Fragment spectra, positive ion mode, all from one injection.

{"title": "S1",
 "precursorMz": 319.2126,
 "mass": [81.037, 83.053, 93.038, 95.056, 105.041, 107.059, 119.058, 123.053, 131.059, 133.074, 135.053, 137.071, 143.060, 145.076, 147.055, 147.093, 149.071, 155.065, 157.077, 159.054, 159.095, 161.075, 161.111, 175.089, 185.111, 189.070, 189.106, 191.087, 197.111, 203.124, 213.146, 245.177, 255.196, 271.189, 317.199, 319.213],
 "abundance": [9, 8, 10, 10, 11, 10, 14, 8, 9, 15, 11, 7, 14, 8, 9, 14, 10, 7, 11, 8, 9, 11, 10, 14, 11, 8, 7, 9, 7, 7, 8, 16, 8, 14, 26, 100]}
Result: Ion formula probably C16H31O6+. The call may need more than this one scan. Much of the strong signal is not assigned to this ion. Elutes at 5.4 min.

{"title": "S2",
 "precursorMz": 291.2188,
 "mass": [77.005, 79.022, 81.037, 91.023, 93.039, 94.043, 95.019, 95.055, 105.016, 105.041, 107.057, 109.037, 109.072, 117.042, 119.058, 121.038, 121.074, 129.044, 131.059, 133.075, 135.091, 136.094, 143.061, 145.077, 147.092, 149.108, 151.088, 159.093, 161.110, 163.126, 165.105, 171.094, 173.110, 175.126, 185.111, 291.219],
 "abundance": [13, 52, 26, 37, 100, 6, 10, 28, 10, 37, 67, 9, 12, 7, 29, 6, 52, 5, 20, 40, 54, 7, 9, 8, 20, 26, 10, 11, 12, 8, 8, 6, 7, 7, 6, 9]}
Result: Small ions: 147.092 C9H11N2+, 135.091 C8H11N2+. Elutes at 5.4 min.

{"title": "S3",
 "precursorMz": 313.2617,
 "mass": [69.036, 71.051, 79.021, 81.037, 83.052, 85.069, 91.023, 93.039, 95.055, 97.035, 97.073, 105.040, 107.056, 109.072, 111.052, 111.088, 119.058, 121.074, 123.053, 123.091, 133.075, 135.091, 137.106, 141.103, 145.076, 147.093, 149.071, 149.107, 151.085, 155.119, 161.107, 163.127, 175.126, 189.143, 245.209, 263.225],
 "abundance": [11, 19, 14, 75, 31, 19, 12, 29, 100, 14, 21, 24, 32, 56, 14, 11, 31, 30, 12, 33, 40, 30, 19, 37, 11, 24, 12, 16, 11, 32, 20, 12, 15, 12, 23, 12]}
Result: Small ions: 155.119 C8H15N2O+, 149.107 C9H13N2+, 141.103 C7H13N2O+, 135.091 C8H11N2+, 133.075 C8H9N2+. Elutes at 5.4 min.

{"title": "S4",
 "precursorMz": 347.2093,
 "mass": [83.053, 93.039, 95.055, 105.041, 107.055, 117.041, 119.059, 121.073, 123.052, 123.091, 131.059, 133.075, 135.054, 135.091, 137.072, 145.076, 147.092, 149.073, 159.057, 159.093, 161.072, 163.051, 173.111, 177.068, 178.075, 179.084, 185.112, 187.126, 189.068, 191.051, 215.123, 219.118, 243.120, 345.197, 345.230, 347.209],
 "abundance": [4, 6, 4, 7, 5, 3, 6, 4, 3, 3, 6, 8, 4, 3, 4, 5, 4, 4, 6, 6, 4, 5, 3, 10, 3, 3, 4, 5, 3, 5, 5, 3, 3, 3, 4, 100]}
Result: Small ions: 145.076 C9H9N2+, 135.091 C8H11N2+. Elutes at 5.5 min.

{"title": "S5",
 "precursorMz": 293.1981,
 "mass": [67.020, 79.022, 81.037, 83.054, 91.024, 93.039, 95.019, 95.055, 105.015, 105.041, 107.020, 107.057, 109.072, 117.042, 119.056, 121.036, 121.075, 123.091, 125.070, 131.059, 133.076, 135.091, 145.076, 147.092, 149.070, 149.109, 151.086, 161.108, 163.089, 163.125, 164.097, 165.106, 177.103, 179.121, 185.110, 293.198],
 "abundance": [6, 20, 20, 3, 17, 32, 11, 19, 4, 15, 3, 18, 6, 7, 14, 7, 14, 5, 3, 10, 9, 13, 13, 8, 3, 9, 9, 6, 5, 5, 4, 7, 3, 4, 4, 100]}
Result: Small ions: 145.076 C9H9N2+, 135.091 C8H11N2+, 133.076 C8H9N2+, 123.091 C7H11N2+. Elutes at 5.5 min.

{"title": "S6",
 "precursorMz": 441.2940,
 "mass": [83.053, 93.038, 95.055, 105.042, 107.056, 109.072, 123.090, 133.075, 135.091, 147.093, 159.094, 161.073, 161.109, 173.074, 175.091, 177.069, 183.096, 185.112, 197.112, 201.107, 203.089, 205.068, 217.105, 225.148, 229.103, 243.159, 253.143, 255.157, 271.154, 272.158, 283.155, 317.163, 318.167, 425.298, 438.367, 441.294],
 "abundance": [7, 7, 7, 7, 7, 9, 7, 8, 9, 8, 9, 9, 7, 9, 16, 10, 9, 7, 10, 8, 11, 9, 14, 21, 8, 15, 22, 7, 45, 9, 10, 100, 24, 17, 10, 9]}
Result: Small ions: 135.091 C8H11N2+, 133.075 C8H9N2+. Elutes at 5.5 min.

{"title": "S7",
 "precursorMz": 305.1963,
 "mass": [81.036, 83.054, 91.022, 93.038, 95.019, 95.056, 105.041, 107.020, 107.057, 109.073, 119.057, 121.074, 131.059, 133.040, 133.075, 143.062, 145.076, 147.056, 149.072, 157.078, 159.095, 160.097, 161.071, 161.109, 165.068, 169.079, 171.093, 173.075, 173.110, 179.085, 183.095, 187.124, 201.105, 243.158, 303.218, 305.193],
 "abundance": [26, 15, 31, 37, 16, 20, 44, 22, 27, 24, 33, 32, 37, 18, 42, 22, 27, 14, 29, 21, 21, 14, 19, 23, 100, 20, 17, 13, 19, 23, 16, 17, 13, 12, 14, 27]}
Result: Small ions: 145.076 C9H9N2+. Elutes at 5.5 min.

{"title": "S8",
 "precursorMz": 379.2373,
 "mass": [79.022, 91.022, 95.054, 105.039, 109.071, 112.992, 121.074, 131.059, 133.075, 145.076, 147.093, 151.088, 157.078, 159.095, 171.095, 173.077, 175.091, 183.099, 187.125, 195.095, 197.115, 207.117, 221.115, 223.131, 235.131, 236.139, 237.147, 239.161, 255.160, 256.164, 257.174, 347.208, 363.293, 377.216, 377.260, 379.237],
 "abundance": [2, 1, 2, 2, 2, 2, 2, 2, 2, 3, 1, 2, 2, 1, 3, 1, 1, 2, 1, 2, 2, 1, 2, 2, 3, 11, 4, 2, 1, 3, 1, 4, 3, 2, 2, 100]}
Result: Small ions: 145.076 C9H9N2+. Elutes at 5.5 min.

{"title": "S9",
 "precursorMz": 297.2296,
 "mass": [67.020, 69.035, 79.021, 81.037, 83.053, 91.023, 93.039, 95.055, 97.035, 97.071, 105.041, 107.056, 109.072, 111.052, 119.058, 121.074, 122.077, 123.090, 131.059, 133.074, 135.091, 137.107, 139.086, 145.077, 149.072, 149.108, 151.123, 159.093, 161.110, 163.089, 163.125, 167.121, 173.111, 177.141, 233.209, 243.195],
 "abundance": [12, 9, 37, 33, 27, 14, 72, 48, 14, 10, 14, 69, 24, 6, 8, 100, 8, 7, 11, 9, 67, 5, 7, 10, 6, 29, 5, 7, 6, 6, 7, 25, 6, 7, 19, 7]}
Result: Small ions: 151.123 C9H15N2+, 137.107 C8H13N2+, 135.091 C8H11N2+. Elutes at 5.5 min.

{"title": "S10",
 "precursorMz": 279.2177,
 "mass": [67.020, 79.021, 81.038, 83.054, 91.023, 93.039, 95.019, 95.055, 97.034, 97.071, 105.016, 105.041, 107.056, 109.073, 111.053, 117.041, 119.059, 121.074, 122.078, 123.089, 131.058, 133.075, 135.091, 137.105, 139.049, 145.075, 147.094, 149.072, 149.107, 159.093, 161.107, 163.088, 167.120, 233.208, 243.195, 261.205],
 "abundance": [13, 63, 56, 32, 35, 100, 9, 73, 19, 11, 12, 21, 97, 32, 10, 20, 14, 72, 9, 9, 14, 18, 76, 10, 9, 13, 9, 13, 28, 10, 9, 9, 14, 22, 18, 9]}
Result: Small ions: 161.107 C10H13N2+, 149.107 C9H13N2+, 135.091 C8H11N2+. Elutes at 5.5 min.

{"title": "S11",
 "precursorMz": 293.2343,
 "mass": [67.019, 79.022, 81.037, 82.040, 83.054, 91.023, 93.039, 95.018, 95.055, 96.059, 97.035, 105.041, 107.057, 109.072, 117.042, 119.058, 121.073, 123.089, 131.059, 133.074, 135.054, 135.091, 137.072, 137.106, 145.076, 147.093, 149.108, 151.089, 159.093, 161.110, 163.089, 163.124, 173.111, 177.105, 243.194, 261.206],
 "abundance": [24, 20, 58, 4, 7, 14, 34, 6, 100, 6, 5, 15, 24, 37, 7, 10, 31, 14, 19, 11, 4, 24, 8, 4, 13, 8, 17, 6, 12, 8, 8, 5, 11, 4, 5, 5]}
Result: Small ions: 135.091 C8H11N2+. Elutes at 5.6 min.

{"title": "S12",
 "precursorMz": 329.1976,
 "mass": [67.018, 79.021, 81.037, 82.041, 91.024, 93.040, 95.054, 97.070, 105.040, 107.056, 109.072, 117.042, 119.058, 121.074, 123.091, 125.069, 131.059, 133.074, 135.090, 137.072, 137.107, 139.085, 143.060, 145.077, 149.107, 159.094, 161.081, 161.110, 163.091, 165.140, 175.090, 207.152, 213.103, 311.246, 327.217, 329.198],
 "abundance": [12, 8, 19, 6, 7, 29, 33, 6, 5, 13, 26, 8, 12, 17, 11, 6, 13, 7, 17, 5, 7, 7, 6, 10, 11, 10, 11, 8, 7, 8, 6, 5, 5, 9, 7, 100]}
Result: Small ions: 149.107 C9H13N2+, 143.060 C9H7N2+, 137.107 C8H13N2+, 123.091 C7H11N2+, 67.018 C4H3O+. Elutes at 5.6 min.

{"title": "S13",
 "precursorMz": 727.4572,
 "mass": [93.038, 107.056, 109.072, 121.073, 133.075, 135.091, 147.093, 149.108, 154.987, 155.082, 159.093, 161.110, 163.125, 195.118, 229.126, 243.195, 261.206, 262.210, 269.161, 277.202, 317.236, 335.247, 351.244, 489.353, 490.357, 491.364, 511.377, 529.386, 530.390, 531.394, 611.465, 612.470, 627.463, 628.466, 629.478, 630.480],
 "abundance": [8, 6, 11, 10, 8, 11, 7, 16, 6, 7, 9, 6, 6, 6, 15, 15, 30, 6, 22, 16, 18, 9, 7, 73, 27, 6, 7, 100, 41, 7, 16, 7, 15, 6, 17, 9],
 "label": ["", "", "", "", "", "", "", "", "", "C5H16O3P+", "", "", "", "C15H15+", "", "C14H27O3+", "C14H29O4+", "", "C11H25O7+", "C14H29O5+", "", "", "", "", "", "C30H52O3P+", "", "C26H58O8P+", "", "", "", "", "C39H63O6+ loss of H5O4P", "", "C39H65O6+ loss of H3PO4", ""]}
Result: Ion formula probably C39H68O10P+. This ion alone may not settle the call. Elutes at 5.6 min.

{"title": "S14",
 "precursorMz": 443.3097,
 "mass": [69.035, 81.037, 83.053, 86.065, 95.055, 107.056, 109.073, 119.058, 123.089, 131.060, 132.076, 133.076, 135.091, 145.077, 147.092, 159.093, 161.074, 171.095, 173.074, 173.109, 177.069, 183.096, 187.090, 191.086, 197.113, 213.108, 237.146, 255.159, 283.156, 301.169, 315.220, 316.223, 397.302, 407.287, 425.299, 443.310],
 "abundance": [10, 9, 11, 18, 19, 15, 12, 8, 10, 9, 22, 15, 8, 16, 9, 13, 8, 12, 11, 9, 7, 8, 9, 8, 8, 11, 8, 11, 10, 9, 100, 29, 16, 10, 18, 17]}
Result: Mass differences fit H2O to 425.299, 2 H2O to 407.287, CH2O2 to 397.302. Small ions: 147.092 C9H11N2+, 135.091 C8H11N2+, 133.076 C8H9N2+, 131.060 C8H7N2+. Elutes at 5.6 min.

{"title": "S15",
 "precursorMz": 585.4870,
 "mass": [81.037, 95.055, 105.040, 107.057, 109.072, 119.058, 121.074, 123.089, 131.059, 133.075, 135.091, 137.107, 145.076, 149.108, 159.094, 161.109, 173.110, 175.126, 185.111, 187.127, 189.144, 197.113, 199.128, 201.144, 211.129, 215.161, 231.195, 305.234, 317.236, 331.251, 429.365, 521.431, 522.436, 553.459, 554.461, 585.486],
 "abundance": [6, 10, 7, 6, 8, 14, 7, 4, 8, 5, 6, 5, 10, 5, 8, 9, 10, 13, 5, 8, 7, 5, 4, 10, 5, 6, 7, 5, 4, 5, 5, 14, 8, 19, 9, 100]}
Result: Mass differences fit CH4O to 553.459. Small ions: 145.076 C9H9N2+, 137.107 C8H13N2+, 135.091 C8H11N2+, 133.075 C8H9N2+. Elutes at 5.6 min.

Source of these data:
Sample origin: Clitocybe salmonilamella
Acquired on: impact HD
Extract: methanol
Setting: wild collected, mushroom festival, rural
Material: mushroom fruiting body tissue
Title: Mount Pisgah Mushrooms 2019 Samples
